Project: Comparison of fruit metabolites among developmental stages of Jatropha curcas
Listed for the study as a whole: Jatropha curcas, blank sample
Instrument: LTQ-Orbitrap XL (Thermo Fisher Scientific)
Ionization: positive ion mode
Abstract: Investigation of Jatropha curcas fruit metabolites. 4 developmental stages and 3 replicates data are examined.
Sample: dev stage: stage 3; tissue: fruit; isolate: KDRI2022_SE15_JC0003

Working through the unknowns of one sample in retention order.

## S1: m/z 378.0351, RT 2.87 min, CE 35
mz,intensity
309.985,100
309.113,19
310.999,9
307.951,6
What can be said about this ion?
Likely inorganic or metal-containing ion. This scan alone may not settle the call. Confidence 0.78.

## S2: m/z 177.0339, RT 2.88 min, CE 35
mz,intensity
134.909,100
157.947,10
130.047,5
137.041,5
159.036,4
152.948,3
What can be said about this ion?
Likely inorganic or metal-containing ion. This scan alone may not settle the call. Confidence 0.78.

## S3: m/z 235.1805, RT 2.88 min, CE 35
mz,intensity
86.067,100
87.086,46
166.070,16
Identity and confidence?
Tentative composition C14H23N2O+. This scan alone may not settle the call. Some main peaks are unassigned, so the spectrum may be mixed.

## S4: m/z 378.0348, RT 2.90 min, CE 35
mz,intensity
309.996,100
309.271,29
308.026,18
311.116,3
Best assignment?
Likely inorganic or metal-containing ion. This scan alone may not settle the call. Confidence 0.78.

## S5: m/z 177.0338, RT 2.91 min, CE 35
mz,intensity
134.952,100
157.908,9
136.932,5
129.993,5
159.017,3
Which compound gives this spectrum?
Likely inorganic or metal-containing ion. Confidence 0.80.

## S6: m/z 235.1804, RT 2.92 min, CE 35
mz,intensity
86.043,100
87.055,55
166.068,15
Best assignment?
Tentative composition C14H23N2O+. This scan alone may not settle the call. Some main peaks are unassigned, so the spectrum may be mixed.

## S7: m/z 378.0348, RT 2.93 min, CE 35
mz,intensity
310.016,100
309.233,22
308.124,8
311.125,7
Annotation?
Likely inorganic or metal-containing ion. This scan alone may not settle the call. Confidence 0.78.

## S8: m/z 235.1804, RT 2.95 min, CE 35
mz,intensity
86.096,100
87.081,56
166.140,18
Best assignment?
Tentative composition C14H23N2O+. Confidence 0.65.
Annotated peaks: 87.081 C5H11O+; 86.096 C5H12N+

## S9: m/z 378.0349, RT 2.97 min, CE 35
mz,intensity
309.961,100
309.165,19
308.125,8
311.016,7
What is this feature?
Likely inorganic or metal-containing ion. This scan alone may not settle the call. Confidence 0.78.

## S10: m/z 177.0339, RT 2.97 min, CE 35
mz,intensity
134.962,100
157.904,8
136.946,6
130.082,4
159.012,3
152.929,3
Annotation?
Likely inorganic or metal-containing ion. This scan alone may not settle the call. Confidence 0.78.

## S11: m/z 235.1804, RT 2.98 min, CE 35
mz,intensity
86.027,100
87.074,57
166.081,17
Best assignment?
Tentative composition C14H23N2O+. This scan alone may not settle the call. Some main peaks are unassigned, so the spectrum may be mixed.

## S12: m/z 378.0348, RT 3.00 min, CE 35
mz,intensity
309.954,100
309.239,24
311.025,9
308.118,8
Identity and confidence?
Likely inorganic or metal-containing ion. This scan alone may not settle the call. Confidence 0.78.

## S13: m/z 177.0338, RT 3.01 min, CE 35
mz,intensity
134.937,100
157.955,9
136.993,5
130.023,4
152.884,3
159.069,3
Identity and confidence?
Likely inorganic or metal-containing ion. Confidence 0.80.

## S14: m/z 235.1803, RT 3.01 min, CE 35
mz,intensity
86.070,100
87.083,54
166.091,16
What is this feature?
Tentative composition C14H23N2O+. Some main peaks are unassigned, so the spectrum may be mixed.

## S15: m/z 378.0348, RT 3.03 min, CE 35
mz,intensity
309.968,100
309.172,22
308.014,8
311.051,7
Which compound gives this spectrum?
Likely inorganic or metal-containing ion. Confidence 0.80.
